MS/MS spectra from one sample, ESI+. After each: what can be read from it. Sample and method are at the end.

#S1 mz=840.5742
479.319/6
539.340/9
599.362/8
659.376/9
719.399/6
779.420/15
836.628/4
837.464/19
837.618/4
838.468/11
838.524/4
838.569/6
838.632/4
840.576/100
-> Tentative composition C44H84NNaO10P+. This ion alone may not settle the call. Retention time: 6.8 min.

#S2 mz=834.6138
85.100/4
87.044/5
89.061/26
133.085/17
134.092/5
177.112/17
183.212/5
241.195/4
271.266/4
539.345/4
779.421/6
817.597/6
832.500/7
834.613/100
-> Tentative composition C41H88NO15+. A better scan would help confirm this. Retention time: 6.8 min.

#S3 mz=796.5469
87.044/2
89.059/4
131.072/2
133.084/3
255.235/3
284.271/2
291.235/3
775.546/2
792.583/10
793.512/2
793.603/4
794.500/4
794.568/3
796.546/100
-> Low-mass fragments fit 89.059 C4H9O2+, 87.044 C4H7O2+. Possible markers: 89.059 (polyethylene glycol unit). Retention time: 6.8 min.

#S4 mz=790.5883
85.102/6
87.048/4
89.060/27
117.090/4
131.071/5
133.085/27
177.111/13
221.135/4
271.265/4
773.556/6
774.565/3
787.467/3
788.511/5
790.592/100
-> C39H84NO14+; most likely C39H80O14 as [M+NH4]+. No structure assigned. Likely class: Organooxygen compounds. Retention time: 6.8 min.
Candidates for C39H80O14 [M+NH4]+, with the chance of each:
  CCCCCCCCCCCCCOCCOCCOCCOCCOCCOCCOCCOCCOCCOCCOCCOCCOCCO (37%)
  CC(C)CCCCCCCCCCOCCOCCOCCOCCOCCOCCOCCOCCOCCOCCOCCOCCOCCO (6%)
  none of these (57%)

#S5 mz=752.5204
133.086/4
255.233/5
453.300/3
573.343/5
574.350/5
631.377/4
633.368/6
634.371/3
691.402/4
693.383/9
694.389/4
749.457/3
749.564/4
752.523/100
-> Tentative composition C42H75NO8P+. A better scan would help confirm this. Retention time: 6.8 min.

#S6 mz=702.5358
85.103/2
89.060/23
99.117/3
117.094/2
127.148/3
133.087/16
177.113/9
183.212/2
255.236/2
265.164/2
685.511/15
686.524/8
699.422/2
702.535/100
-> [M+NH4]+ of C35H72O12; a weak lead is CCCCCCCCCCCCCOCCOCCOCCOCCOCCOCCOCCOCCOCCOCCOCCO or something close to it. Likely class: Organooxygen compounds. Retention time: 6.9 min.
Candidates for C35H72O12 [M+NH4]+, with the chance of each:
  CCCCCCCCCCCCCOCCOCCOCCOCCOCCOCCOCCOCCOCCOCCOCCO (41%)
  CC(C)CCCCCCCCCCOCCOCCOCCOCCOCCOCCOCCOCCOCCOCCOCCO (7%)
  none of these (52%)

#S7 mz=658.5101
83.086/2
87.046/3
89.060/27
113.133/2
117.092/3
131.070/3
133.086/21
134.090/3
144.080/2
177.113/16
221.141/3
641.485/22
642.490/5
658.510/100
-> [M+NH4]+ of C33H68O11; a weak lead is C13-Alcohol-10-ethoxylate, CCCCCCCCCCCCCOCCOCCOCCOCCOCCOCCOCCOCCOCCOCCO or something close to it. Likely class: Organooxygen compounds. Retention time: 6.9 min.
Candidates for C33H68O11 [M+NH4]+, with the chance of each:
  C13-Alcohol-10-ethoxylate, CCCCCCCCCCCCCOCCOCCOCCOCCOCCOCCOCCOCCOCCOCCO (40%)
  CC(C)CCCCCCCCCCOCCOCCOCCOCCOCCOCCOCCOCCOCCOCCO (7%)
  none of these (53%)

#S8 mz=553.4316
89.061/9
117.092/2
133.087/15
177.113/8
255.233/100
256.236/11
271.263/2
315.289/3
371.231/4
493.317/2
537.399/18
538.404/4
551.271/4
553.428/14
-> C29H61O9+; most likely C29H60O9 as [M+H]+. No structure assigned. Likely class: Organooxygen compounds. A better scan would help confirm this. Retention time: 6.9 min.
Candidates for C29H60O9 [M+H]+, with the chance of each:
  CCCCCCCCCCCCCOCCOCCOCCOCCOCCOCCOCCOCCO (32%)
  CC(C)CCCCCCCCCCOCCOCCOCCOCCOCCOCCOCCOCCO (4%)
  none of these (64%)

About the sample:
Organism: Homo sapiens
Mass spectrometer: maXis
Study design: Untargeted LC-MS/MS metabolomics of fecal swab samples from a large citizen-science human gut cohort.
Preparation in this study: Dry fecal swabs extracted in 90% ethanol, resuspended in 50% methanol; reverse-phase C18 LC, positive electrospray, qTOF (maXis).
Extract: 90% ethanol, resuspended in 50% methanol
Material: feces
Clinical group: unhealthy (not otherwise specified)
Dataset: AmericanGut3K dataset
